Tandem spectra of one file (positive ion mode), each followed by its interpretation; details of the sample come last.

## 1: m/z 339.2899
339.2892:100[C21H39O3+ precursor] 121.1013:7[C9H13+] 97.1015:7[C7H13+] 109.1018:7[C8H13+] 95.0854:7[C7H11+] 256.2652:7 135.1170:7[C10H15+] 111.1175:4[C8H15+] 149.1329:4[C11H17+] 304.3091:4 265.2529:4[C18H33O+] 107.0860:3[C8H11+] 322.3202:3 139.1118:3[C9H15O+] 247.2441:3 123.1172:3[C9H15+] 163.1483:2[C12H19+] 153.1277:2[C10H17O+] 257.2677:2 114.0913:2 111.0808:2[C7H11O+] 93.0697:2[C7H9+] 137.1326:2[C10H17+] 300.8706:2 97.0647:1[C6H9O+] 116.0387:1 128.1075:1 227.7428:1 306.7204:1 91.9720:1 316.9272:1 320.1249:1 230.0259:1 252.8758:1 108.9975:1 289.9202:1
Result: Ion C21H39O3+, likely [M+H-H2O]+ of C21H40O4; structure open. Observed at 846 s.

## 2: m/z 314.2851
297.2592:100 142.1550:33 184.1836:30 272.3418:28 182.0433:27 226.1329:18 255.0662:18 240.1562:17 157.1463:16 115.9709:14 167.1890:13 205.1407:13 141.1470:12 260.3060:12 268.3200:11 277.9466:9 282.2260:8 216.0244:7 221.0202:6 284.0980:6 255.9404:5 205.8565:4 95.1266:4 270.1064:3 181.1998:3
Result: Tentative composition C22H36N+. Some main peaks are unassigned, so the spectrum may be mixed. Observed at 852 s.

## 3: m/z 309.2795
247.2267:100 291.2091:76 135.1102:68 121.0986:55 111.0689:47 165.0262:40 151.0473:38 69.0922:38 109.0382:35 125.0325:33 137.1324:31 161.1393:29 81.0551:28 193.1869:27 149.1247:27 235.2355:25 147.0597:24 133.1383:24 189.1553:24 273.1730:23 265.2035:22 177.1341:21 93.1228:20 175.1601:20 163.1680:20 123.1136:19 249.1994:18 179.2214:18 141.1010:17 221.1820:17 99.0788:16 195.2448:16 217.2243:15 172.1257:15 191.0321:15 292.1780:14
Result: Tentative composition C20H37O2+. Some main peaks are unassigned, so the spectrum may be mixed. Observed at 677 s.

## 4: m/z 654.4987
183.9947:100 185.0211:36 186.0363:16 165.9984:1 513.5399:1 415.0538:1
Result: Tentative formulas, best first: C34H74NO6P2+ (score 0.09, explains 91%). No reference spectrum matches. Observed at 790 s.

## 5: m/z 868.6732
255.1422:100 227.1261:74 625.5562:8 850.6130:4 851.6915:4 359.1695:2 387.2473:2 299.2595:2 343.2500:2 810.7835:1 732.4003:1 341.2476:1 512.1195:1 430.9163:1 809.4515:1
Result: Composition C46H94NO13+; not identified further. A better scan would help confirm this. Observed at 881 s.

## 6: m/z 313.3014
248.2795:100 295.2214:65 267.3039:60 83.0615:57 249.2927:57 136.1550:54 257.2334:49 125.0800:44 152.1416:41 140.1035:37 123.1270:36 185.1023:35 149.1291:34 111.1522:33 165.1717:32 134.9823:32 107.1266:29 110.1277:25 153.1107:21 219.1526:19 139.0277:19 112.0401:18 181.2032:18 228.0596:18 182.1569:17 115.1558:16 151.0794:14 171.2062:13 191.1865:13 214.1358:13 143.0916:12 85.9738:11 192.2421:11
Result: Fragments with one fitting formula: 112.0401 C5H6NO2+. Formula: undetermined. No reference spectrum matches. Observed at 777 s.

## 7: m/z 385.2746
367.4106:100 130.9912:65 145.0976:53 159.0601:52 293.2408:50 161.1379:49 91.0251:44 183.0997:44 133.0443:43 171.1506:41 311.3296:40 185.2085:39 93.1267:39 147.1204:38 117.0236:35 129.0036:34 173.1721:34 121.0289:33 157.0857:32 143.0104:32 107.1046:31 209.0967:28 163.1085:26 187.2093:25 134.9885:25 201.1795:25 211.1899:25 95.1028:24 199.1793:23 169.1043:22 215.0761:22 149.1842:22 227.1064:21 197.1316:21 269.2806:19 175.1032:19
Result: Tentative composition C25H37O3+. Some main peaks are unassigned, so the spectrum may be mixed. Observed at 728 s.

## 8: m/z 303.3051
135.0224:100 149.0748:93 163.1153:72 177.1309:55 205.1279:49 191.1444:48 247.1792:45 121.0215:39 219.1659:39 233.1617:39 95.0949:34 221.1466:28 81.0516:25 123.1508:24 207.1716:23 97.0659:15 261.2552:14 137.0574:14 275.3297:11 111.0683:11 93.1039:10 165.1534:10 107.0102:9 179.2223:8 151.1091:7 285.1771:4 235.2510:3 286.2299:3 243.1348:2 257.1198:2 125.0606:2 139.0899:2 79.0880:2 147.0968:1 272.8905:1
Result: Composition C22H39+; not identified further. A better scan would help confirm this. Some main peaks are unassigned, so the spectrum may be mixed. Observed at 859 s.

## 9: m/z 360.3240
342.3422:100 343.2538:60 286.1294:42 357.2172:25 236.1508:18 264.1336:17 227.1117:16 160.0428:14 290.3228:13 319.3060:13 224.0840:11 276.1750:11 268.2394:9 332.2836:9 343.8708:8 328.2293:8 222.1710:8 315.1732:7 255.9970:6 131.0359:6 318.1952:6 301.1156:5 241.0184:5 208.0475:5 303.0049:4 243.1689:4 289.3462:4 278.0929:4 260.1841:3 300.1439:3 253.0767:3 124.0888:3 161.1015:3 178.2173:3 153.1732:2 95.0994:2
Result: Composition C22H43NNaO+; not identified further. Another ion of the same compound would help confirm this. Some main peaks are unassigned, so the spectrum may be mixed. Observed at 859 s.

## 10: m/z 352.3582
352.3582:100[C23H46NO+ precursor] 270.2799:19[C17H36NO+] 173.1177:1 266.9977:1 250.8861:1 245.1909:1 171.1205:1 248.8802:1 169.1867:1 117.1220:1 172.0685:1
Result: Composition C23H46NO+; not identified further. A better scan would help confirm this. Observed at 813 s.
Candidates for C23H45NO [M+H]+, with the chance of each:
- N-cyclohexylheptadecanamide, CCCCCCCCCCCCCCCCC(=O)NC1CCCCC1, p=11%
- other, p=89%

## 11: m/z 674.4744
491.4083:100[C29H56NaO4+] 615.4011:38[C31H61NaO8P+] 469.4264:12[C29H57O4+] 146.9822:5[C2H5NaO4P+] 674.4742:4[C34H70NNaO8P+ precursor] 239.2386:3 157.1589:2 113.1327:2 213.1850:2
Result: Ion C34H70NNaO8P+, likely [M+Na]+ of C34H70NO8P; structure open. Class: Glycerophospholipids. Observed at 791 s.
Candidates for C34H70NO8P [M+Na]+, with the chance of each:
- CCCCCCCCCCCCCCCC(=O)OC(COCCCCCCCCCCO)COP(=O)([O-])OCC[N+](C)(C)C (in silico), p=5%
- CCCCCCCCCCCCCCCC(=O)OCC(COP(=O)([O-])OCC[N+](C)(C)C)OCCOCCCCCCCC (in silico), p=5%
- other, p=90%

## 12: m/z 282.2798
282.2799:100[C18H36NO+ precursor] 247.2427:23[C18H31+] 265.2534:22[C18H33O+] 97.1013:9[C7H13+] 111.1170:8[C8H15+] 135.1171:7[C10H15+] 114.0916:7[C6H12NO+] 128.1072:6[C7H14NO+] 149.1330:6[C11H17+] 95.0857:5[C7H11+] 142.1229:5[C8H16NO+] 100.0758:5[C5H10NO+] 109.1013:4[C8H13+] 121.1012:4[C9H13+] 111.0806:4[C7H11O+] 156.1387:3[C9H18NO+] 163.1483:3 123.1170:3[C9H15+] 184.1705:3[C11H22NO+] 125.0961:3[C8H13O+] 170.1545:3[C10H20NO+] 125.1326:3[C9H17+] 177.1647:3 139.1117:3[C9H15O+] 198.1863:3[C12H24NO+] 97.0649:2[C6H9O+] 212.2023:2[C13H26NO+] 151.1487:2[C11H19+] 167.1431:2[C11H19O+] 226.2174:2[C14H28NO+] 153.1273:2[C10H17O+] 191.1811:2 137.1319:2[C10H17+] 107.0854:2[C8H11+] 195.1745:1[C13H23O+] 93.0698:1[C7H9+]
Result: A weak lead: FA 18:1 amide, C18H35NO, [M+H]+. Observed at 763 s.

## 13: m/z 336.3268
336.3269:100[C22H42NO+ precursor] 319.3006:100[C22H39O+] 301.2901:52[C22H37+] 109.1015:17[C8H13+] 95.0858:16[C7H11+] 97.1015:13[C7H13+] 123.1171:13[C9H15+] 135.1172:11[C10H15+] 128.1073:11[C7H14NO+] 142.1230:8[C8H16NO+] 114.0916:8[C6H12NO+] 111.1172:8[C8H15+] 137.1329:8[C10H17+] 240.2332:8[C15H30NO+] 156.1389:7[C9H18NO+] 151.1483:7[C11H19+] 121.1014:7[C9H13+] 170.1545:7[C10H20NO+] 149.1328:7[C11H17+] 184.1700:6[C11H22NO+] 175.1485:6[C13H19+] 254.2490:6[C16H32NO+] 198.1859:6[C12H24NO+] 163.1488:6[C12H19+] 189.1640:6 161.1329:5[C12H17+] 147.1170:5[C11H15+] 165.1644:5[C12H21+] 205.1957:5[C15H25+] 125.0967:5[C8H13O+] 100.0761:5[C5H10NO+] 203.1798:5 212.2018:5[C13H26NO+] 133.1013:5[C10H13+] 226.2176:4[C14H28NO+] 111.0808:4[C7H11O+]
Result: A weak lead: FA 22:2 amide, C22H41NO, [M+H]+. Observed at 740 s.

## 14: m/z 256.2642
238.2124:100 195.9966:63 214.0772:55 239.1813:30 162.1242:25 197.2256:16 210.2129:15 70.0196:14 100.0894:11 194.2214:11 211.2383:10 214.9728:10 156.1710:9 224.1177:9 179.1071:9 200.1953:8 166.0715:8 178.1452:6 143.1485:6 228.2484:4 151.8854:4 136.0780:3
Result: Tentative composition C16H34NO+. A better scan would help confirm this. Some main peaks are unassigned, so the spectrum may be mixed. Observed at 899 s.

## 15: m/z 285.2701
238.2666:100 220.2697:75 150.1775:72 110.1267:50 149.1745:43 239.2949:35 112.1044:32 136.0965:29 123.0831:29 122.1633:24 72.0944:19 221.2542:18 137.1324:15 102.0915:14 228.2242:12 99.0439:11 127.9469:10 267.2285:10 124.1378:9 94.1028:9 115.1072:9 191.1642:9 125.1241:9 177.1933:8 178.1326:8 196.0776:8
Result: Losses from the precursor: CH2O2 + H2O to 221.2542. Formula: undetermined. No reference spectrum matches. Observed at 637 s.

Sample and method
Sample origin: Homo sapiens
Instrument: LTQ Orbitrap Velos
Preparation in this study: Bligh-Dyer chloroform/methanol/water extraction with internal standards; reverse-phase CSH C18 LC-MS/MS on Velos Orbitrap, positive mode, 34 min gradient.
Sample: strain: HEK293T-ACE2; treatment: mock infection; material: cells
Data set: A global lipid map reveals host dependency factors conserved across SARS-CoV-2 variants
